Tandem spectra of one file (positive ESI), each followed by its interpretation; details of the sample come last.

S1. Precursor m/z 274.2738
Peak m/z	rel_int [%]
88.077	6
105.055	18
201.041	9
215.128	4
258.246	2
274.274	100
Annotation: Ion formula probably C16H36NO2+. Eluted at 4.7 min.

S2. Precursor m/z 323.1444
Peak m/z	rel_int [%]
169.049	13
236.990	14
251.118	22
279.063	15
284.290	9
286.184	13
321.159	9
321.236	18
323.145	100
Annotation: Ion formula probably C15H24NaO6+. This scan alone may not settle the call. Eluted at 4.9 min.

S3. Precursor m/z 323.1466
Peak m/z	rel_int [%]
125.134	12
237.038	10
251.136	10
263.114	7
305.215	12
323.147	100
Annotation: Ion formula probably C15H24NaO6+. This scan alone may not settle the call. Eluted at 4.9 min.

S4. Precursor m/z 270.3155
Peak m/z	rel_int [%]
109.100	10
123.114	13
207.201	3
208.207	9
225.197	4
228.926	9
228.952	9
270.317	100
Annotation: Ion formula probably C18H40N+. Eluted at 5.6 min.

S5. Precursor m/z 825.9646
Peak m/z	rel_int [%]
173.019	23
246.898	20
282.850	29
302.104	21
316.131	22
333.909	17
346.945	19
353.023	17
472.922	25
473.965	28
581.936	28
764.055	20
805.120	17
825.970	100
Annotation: Not annotated. Eluted at 5.7 min.

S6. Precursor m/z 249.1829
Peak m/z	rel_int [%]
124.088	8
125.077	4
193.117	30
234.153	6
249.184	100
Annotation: Ion formula probably C16H25O2+. This scan alone may not settle the call. Eluted at 5.9 min.

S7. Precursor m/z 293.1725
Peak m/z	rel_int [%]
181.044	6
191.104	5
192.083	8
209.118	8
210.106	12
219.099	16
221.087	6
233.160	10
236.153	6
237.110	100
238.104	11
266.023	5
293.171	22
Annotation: Ion formula probably C17H25O4+. This scan alone may not settle the call. Eluted at 6.1 min.
Peak formulas, by exact mass: m/z 191.104 C12H15O2+ loss of C5H10O2; m/z 209.118 C12H17O3+ loss of C5H8O; m/z 219.099 C13H15O3+ loss of C4H10O; m/z 237.110 C13H17O4+ loss of C4H8; m/z 293.171 C17H25O4+ precursor

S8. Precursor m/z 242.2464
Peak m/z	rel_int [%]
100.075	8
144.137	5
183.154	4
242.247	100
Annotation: Likely formula C15H31NO ([M+H]+, ion C15H32NO+). This scan alone may not settle the call. Eluted at 6.6 min.
Peak formulas, by exact mass: m/z 100.075 C5H10NO+ loss of C10H22; m/z 144.137 C8H18NO+ loss of C7H14; m/z 242.247 C15H32NO+ precursor
Chance of each structure for C15H31NO [M+H]+: N-(6-methylheptyl)heptanamide, CCCCCCC(=O)NCCCCCC(C)C: 30%; N-tridecylacetamide, CCCCCCCCCCCCCNC(C)=O: 8%; N-octylheptanamide, CCCCCCCCNC(=O)CCCCCC: 7%; 5-methyl-N-(6-methylheptyl)hexanamide, CC(C)CCCCCNC(=O)CCCC(C)C: 5%; none of these: 50%

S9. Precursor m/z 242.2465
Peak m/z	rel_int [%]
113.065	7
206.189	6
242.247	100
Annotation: Ion formula probably C15H32NO+. This scan alone may not settle the call. Eluted at 6.6 min.

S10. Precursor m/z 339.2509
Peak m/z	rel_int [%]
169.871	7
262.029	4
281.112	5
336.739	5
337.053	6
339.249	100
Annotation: Ion formula probably C18H36NaO4+. This ion alone may not settle the call. Eluted at 6.8 min.

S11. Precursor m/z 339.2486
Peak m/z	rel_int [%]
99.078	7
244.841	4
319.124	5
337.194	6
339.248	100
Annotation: Composition C18H36NaO4+; not identified further. This ion alone may not settle the call. Eluted at 6.8 min.

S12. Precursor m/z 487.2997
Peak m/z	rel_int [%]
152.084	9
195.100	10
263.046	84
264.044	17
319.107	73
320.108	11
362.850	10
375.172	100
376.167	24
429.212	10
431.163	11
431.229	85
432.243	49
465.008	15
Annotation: [M+H]+ of C29H43O4P; best candidate, uncertain: CC(C)(C)c1cc2c(c(C(C)(C)C)c1)OP(=O)(O)Oc1c(cc(C(C)(C)C)cc1C(C)(C)C)C2. Eluted at 6.9 min.
Peak formulas, by exact mass: m/z 319.107 C17H20O4P+ loss of C12H24; m/z 375.172 C21H28O4P+ loss of C8H16; m/z 431.229 C25H36O4P+ loss of C4H8
Chance of each structure for C29H43O4P [M+H]+: CC(C)(C)c1cc2c(c(C(C)(C)C)c1)OP(=O)(O)Oc1c(cc(C(C)(C)C)cc1C(C)(C)C)C2: 54%; COP1(=O)Oc2c(cc(C(C)(C)C)cc2C(C)(C)C)-c2cc(C(C)(C)C)cc(C(C)(C)C)c2O1: 3%; CC(C)(C)c1cc(C(C)(C)C)c2cc1Cc1cc(c(C(C)(C)C)cc1C(C)(C)C)OP(=O)(O)O2: 3%; none of these: 40%

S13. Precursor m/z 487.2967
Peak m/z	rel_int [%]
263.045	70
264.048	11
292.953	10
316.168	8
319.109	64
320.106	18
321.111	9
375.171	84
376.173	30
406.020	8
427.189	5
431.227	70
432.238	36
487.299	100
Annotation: [M+H]+ of C29H43O4P; best candidate, uncertain: CC(C)(C)c1cc2c(c(C(C)(C)C)c1)OP(=O)(O)Oc1c(cc(C(C)(C)C)cc1C(C)(C)C)C2. This scan alone may not settle the call. Eluted at 6.9 min.
Peak formulas, by exact mass: m/z 319.109 C17H20O4P+ loss of C12H24; m/z 375.171 C21H28O4P+ loss of C8H16; m/z 487.299 C29H44O4P+ precursor
Chance of each structure for C29H43O4P [M+H]+: CC(C)(C)c1cc2c(c(C(C)(C)C)c1)OP(=O)(O)Oc1c(cc(C(C)(C)C)cc1C(C)(C)C)C2: 53%; none of these: 47%

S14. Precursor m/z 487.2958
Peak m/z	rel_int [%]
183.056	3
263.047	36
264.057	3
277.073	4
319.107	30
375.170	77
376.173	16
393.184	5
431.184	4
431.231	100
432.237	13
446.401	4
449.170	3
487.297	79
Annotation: [M+H]+ of C29H43O4P; best candidate, uncertain: CC(C)(C)c1cc2c(c(C(C)(C)C)c1)OP(=O)(O)Oc1c(cc(C(C)(C)C)cc1C(C)(C)C)C2. Likely class: Organic phosphoric acids and derivatives. Eluted at 6.9 min.
Peak formulas, by exact mass: m/z 319.107 C17H20O4P+ loss of C12H24; m/z 375.170 C21H28O4P+ loss of C8H16; m/z 431.231 C25H36O4P+ loss of C4H8; m/z 487.297 C29H44O4P+ precursor
Chance of each structure for C29H43O4P [M+H]+: CC(C)(C)c1cc2c(c(C(C)(C)C)c1)OP(=O)(O)Oc1c(cc(C(C)(C)C)cc1C(C)(C)C)C2: 55%; COP1(=O)Oc2c(cc(C(C)(C)C)cc2C(C)(C)C)-c2cc(C(C)(C)C)cc(C(C)(C)C)c2O1: 3%; CC(C)(C)c1cc(C(C)(C)C)c2cc1Cc1cc(c(C(C)(C)C)cc1C(C)(C)C)OP(=O)(O)O2: 3%; none of these: 39%

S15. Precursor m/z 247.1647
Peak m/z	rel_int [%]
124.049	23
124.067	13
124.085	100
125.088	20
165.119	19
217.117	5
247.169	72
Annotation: Ion formula probably C12H19N6+. This scan alone may not settle the call. Eluted at 6.9 min.
Peak formulas, by exact mass: m/z 124.085 C6H10N3+ loss of C6H9N3; m/z 217.117 C10H13N6+ loss of C2H6

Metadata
Species: Staphylococcus aureus
MS platform: maXis
Clinical group: atopic dermatitis
Extract: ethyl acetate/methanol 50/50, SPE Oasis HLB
Material: bacterial isolate extract
Dataset: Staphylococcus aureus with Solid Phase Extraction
